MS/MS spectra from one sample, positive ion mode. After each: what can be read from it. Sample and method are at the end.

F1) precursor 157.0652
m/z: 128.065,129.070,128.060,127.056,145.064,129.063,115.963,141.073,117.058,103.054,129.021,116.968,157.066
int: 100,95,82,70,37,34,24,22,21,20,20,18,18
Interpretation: Best ion formula, uncertain: C11H9O+. Some main peaks are unassigned, so the spectrum may be mixed. Eluted at 5.0 min. CE 15.

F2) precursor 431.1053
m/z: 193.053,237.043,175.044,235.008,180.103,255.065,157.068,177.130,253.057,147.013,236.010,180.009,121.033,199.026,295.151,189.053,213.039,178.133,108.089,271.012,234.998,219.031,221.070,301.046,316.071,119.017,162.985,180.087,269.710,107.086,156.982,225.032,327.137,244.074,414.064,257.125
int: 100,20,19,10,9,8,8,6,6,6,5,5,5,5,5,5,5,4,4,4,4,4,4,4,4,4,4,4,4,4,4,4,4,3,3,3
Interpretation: Candidate ion formulas, none certain: C16H23N4O6S2+ (score 0.14, explains 93%). Eluted at 3.6 min. CE 15.

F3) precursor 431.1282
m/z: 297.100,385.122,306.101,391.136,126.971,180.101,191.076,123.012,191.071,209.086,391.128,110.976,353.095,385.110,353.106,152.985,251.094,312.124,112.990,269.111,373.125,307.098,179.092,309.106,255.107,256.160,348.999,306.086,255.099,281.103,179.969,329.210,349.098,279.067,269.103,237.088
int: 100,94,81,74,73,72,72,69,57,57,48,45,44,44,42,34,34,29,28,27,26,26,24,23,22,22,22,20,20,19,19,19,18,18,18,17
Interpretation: Losses from the precursor: CH2O2 to 385.122. Eluted at 4.9 min. CE 15.

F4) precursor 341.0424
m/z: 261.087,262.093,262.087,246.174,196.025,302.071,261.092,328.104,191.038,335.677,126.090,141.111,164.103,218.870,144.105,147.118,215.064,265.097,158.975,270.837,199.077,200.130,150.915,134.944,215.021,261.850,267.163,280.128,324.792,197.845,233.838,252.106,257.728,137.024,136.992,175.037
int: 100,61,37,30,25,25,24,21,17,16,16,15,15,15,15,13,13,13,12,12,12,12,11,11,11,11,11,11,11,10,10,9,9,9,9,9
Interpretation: Best ion formula, uncertain: C16H14KO6+. This ion alone may not settle the call. Some main peaks are unassigned, so the spectrum may be mixed. Eluted at 4.7 min. CE 15.

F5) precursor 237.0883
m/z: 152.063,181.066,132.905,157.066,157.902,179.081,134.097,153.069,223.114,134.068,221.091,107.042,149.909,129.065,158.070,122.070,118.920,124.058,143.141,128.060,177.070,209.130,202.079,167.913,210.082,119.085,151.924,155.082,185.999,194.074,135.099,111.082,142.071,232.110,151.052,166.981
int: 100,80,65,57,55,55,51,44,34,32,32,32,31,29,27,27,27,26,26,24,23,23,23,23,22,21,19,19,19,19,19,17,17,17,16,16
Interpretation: Small ions: 134.097 C9H12N+, 111.082 C7H11O+. Eluted at 4.4 min. CE 15.

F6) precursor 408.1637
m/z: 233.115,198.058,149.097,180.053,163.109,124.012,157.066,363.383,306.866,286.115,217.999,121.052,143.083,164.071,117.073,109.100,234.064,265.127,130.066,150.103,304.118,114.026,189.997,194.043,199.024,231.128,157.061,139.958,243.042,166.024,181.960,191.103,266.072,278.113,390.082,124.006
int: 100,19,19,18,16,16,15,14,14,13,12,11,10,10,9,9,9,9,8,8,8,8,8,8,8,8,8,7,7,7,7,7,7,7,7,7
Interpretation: Small ions: 166.024 C6H4N3O3+, 130.066 C9H8N+. Eluted at 4.5 min. CE 15.

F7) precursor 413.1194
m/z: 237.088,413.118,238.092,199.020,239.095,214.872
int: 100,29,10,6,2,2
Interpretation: Candidate ion formulas, none certain: C17H21N2O10+ (score 0.52, explains 62%). Top candidate: [M+H]+ of C17H20N2O10. Assuming C17H21N2O10+: fragment formulas: 237.088 C11H13N2O4+, 199.020 C3H7N2O8+. Losses from the precursor: C6H8O6 to 237.088. Eluted at 4.4 min. CE 15.

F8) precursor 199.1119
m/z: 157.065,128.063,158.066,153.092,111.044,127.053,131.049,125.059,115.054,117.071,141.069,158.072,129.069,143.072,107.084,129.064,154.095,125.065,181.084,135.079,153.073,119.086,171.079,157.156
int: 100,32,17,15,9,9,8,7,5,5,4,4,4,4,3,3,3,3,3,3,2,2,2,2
annotation: C11H9O+,-,-,-,-,-,C9H7O+,-,C9H7+,C9H9+,-,-,-,-,-,-,-,-,-,-,-,-,-,-
Interpretation: Best ion formula, uncertain: C14H15O+. Eluted at 3.6 min. CE 15.

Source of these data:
Mass spectrometer: Waters SYNAPT G2-S
